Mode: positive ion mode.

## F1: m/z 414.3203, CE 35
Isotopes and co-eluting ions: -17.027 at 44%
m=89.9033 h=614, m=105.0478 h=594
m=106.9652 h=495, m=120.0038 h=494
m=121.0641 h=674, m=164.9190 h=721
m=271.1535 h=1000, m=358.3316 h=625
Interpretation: Best ion formula, uncertain: C23H44NO5+. This scan alone may not settle the call. Observed at 771 s.

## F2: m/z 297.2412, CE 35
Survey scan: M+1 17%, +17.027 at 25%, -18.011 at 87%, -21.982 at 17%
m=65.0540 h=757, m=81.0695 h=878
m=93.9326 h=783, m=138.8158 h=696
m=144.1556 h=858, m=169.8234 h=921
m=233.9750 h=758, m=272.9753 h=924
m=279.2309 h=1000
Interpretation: Ion C18H33O3+, likely [M+H]+ of C18H32O3; structure open. Much of the strong signal is not assigned to this ion. Observed at 768 s.

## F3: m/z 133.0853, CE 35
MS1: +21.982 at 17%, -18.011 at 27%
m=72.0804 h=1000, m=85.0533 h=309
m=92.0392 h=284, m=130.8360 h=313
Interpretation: Ion C6H13O3+, likely [M+H]+ of C6H12O3; structure open. Much of the strong signal is not assigned to this ion. Observed at 767 s.

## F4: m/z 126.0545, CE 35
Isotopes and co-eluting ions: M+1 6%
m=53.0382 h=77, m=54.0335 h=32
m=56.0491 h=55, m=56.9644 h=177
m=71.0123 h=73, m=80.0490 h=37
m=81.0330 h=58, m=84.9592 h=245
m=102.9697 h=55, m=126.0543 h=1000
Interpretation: Ion C6H8NO2+, likely [M+H]+ of C6H7NO2; structure open. Observed at 773 s.

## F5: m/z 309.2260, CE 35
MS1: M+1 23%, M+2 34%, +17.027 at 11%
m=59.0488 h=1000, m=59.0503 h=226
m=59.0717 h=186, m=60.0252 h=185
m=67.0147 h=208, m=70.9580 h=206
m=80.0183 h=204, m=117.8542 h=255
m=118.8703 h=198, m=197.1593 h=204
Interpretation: [M+H]+ of C15H32O6; best candidate, uncertain: PPG (5), CC(O)COC(C)COC(C)COC(C)COC(C)CO. Much of the strong signal is not assigned to this ion. Observed at 779 s.

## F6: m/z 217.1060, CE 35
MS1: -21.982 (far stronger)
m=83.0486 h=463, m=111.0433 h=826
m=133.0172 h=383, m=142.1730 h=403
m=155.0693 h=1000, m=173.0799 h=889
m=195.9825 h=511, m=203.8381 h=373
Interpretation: Ion C10H17O5+, likely [M+H]+ of C10H16O5; structure open. Observed at 769 s.
Peak assignments: 83.0486 = C5H7O+ (C5H10O4 lost); 111.0433 = C6H7O2+ (C4H10O3 lost); 155.0693 = C8H11O3+ (C2H6O2 lost); 173.0799 = C8H13O4+ (C2H4O lost)
Possible structures (probability): Lactone G (AA-DEG), O=C1CCCCC(=O)OCCOCCO1 as [M+H]+ 0.30; bis(2-hydroxyethyl) hexanedioate, O=C(CCCCC(=O)OCCO)OCCO as [M+H-H2O]+ 0.17; other 0.53

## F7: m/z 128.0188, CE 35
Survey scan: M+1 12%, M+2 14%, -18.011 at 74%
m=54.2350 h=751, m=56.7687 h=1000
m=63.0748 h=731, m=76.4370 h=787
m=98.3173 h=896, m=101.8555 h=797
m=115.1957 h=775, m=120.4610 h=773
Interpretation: Reads as magnesium adduct ion (MgC3H6NO3+). This scan alone may not settle the call. Observed at 768 s.

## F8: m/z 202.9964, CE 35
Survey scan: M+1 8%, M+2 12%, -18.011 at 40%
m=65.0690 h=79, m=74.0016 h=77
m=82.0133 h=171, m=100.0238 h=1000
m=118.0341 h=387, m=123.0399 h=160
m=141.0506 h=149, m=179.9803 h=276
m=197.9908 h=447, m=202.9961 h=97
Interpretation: Reads as magnesium adduct ion (MgC4H7N2O4S+). Observed at 779 s.

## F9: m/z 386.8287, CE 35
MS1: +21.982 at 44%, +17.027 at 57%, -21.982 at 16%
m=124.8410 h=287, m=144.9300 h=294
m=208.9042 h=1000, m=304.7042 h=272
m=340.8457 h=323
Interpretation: Reads as inorganic or metal-containing ion. Observed at 763 s.

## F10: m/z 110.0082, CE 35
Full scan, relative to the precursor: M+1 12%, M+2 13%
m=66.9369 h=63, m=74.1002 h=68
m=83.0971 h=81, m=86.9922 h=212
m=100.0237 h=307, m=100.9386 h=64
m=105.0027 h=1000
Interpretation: Reads as magnesium adduct ion (MgC3H4NO2+). Observed at 778 s.

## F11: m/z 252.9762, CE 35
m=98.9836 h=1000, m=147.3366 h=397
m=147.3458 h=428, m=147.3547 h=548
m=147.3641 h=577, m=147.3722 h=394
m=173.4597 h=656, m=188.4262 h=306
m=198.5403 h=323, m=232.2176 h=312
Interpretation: Reads as inorganic or metal-containing ion. This scan alone may not settle the call. The spectrum may be mixed. Observed at 760 s.

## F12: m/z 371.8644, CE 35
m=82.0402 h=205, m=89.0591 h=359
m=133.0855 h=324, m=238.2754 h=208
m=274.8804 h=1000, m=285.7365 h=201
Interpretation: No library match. No confident formula. Observed at 759 s.

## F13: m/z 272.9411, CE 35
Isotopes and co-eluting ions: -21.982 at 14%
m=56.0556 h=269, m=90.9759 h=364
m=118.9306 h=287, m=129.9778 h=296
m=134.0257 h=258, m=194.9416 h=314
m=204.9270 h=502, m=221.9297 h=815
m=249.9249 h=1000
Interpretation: Reads as inorganic or metal-containing ion. Observed at 779 s.

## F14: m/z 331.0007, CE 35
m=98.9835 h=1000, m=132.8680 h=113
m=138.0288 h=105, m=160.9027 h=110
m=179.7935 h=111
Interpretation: Reads as inorganic or metal-containing ion. Observed at 775 s.

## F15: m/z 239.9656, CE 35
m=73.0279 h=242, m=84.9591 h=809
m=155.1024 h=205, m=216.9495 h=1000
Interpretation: Reads as inorganic or metal-containing ion. The spectrum may be mixed. Observed at 779 s.

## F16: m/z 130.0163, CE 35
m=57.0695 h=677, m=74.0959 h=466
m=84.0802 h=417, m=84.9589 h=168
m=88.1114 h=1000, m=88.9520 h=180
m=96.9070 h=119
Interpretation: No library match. No confident formula. The spectrum may be mixed. Observed at 777 s.

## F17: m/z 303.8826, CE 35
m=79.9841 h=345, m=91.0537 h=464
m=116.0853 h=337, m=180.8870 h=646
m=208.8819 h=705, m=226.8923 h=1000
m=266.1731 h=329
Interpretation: Reads as inorganic or metal-containing ion. The spectrum may be mixed. Observed at 773 s.

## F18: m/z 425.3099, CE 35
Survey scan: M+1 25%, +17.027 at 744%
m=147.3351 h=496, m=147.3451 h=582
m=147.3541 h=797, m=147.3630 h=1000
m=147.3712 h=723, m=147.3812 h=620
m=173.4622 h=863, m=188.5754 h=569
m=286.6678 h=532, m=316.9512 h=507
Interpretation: Best ion formula, uncertain: C21H45O8+. This scan alone may not settle the call. Much of the strong signal is not assigned to this ion. Observed at 771 s.

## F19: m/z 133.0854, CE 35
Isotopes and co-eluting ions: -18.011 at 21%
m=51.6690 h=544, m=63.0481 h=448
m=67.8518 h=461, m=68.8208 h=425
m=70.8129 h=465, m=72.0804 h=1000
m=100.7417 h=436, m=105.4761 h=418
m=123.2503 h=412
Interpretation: The ion is C6H13O3+. This scan alone may not settle the call. Much of the strong signal is not assigned to this ion. Observed at 774 s.

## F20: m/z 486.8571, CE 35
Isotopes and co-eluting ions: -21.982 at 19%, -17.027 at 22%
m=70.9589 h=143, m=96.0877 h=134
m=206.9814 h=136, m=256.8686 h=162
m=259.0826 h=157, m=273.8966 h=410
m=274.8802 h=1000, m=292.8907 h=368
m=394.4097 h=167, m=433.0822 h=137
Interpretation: Reads as inorganic or metal-containing ion. Observed at 760 s.

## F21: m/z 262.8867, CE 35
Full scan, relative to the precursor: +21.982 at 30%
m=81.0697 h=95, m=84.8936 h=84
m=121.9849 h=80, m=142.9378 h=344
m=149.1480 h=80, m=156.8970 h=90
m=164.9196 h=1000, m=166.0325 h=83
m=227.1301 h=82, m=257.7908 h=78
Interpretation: Reads as inorganic or metal-containing ion. This scan alone may not settle the call. Observed at 765 s.

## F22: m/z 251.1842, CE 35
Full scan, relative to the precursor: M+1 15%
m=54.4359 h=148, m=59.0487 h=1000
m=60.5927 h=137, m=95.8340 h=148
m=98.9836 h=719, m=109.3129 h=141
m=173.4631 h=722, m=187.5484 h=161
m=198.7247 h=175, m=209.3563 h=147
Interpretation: The ion is C12H27O5+. This scan alone may not settle the call. Much of the strong signal is not assigned to this ion. Observed at 764 s.

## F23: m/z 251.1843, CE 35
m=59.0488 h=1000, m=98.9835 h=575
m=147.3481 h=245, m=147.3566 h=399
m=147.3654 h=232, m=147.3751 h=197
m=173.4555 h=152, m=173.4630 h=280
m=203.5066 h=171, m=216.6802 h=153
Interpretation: Best ion formula, uncertain: C12H27O5+. Much of the strong signal is not assigned to this ion. The spectrum may be mixed. Observed at 772 s.

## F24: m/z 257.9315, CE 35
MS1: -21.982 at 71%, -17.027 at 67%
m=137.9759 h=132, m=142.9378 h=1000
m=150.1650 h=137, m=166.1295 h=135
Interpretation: Reads as inorganic or metal-containing ion. Observed at 761 s.

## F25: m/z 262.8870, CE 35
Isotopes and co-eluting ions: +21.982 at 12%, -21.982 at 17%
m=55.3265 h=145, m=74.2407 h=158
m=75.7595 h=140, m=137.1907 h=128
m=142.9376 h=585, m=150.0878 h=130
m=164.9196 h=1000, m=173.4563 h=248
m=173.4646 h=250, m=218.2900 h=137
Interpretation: Reads as inorganic or metal-containing ion. This scan alone may not settle the call. Observed at 759 s.

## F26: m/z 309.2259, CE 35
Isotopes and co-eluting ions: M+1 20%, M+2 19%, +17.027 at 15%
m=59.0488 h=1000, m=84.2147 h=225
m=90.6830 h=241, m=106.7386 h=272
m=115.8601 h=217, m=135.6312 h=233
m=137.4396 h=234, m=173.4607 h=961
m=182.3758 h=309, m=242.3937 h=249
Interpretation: [M+H]+ of C15H32O6; best candidate, uncertain: PPG (5), CC(O)COC(C)COC(C)COC(C)COC(C)CO. Much of the strong signal is not assigned to this ion. Observed at 769 s.

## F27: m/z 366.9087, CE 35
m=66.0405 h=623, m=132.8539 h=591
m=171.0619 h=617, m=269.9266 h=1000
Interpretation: Reads as inorganic or metal-containing ion. This scan alone may not settle the call. Observed at 762 s.

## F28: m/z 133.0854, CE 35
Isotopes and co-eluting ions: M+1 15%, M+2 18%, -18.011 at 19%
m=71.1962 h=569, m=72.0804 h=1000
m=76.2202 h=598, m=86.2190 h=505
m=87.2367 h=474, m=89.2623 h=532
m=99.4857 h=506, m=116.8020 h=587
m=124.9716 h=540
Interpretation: The ion is C6H13O3+. This scan alone may not settle the call. Much of the strong signal is not assigned to this ion. Observed at 771 s.

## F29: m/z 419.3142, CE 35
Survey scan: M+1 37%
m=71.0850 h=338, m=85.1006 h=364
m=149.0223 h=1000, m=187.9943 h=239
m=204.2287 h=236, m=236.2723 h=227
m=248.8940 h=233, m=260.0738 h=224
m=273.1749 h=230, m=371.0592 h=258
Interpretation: Ion C26H43O4+, likely [M+H]+ of C26H42O4; structure open. Observed at 781 s.
Peak assignments: 71.0850 = C5H11+; 85.1006 = C6H13+; 149.0223 = C8H5O3+
Possible structures for C26H42O4 [M+H]+ (probability): Diisononyl phthalate, CC(C)CCCCCCOC(=O)c1ccccc1C(=O)OCCCCCCC(C)C 0.30; Octyl decyl phthalate, CCCCCCCCCCOC(=O)c1ccccc1C(=O)OCCCCCCCC 0.05; Maxacalcitol, C=C1C(=CC=C2CCCC3(C)C2CCC3C(C)OCCC(C)(C)O)CC(O)CC1O 0.04; CC(C)CCCCCCCCCCCOC(=O)c1ccccc1C(=O)OCC(C)C 0.03; other 0.58

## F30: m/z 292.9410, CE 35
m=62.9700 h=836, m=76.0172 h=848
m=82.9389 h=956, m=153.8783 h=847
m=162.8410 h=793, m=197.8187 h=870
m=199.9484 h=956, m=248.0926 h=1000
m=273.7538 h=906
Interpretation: Reads as inorganic or metal-containing ion. Observed at 763 s.

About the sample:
Source: Homo sapiens
Instrument: Obitrap ID-X Tribrid
Clinical group: deceased body donor
Decomposition stage: Skeletonised
Material: tibial bone
Time: 790 days post-mortem
Method: HILIC, positive ESI, metabolomics
Title: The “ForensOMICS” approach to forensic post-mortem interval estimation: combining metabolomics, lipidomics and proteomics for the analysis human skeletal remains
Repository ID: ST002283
